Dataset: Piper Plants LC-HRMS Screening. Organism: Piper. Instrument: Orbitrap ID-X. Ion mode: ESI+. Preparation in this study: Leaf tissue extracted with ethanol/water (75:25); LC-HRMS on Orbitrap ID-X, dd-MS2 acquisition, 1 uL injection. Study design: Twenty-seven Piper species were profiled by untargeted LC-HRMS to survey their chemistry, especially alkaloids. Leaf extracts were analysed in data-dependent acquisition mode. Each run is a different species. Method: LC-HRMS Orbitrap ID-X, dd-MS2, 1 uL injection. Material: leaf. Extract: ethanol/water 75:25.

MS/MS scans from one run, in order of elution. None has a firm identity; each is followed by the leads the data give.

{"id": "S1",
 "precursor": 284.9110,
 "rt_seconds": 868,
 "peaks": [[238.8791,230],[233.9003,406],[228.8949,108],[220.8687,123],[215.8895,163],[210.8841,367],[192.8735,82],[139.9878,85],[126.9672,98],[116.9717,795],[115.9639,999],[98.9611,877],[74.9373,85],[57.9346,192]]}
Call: Likely inorganic or metal-containing ion. Confidence 0.80.

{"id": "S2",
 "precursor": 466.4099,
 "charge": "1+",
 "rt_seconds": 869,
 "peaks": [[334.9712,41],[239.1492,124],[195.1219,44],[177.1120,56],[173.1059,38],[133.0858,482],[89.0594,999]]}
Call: Likely formula C25H52O6 ([M+NH4]+, ion C25H56NO6+). Confidence 0.87.
Annotated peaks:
- 239.1492 C10H23O6+
- 195.1219 C8H19O5+
Candidates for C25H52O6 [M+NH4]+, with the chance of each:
- CCCCCCCCCCCCCCCOCCOCCOCCOCCOCCO 0.29
- CCCCCCCCCCCCCC(C)OCCOCCOCCOCCOCCO (in silico) 0.06
- something else 0.65

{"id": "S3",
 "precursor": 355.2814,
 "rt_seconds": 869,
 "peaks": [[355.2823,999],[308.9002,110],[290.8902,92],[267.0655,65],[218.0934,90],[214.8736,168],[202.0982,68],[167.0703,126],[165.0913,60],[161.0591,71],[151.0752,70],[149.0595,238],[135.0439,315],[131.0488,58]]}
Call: Best ion formula, uncertain: C19H40NaO4+. This ion alone may not settle the call.
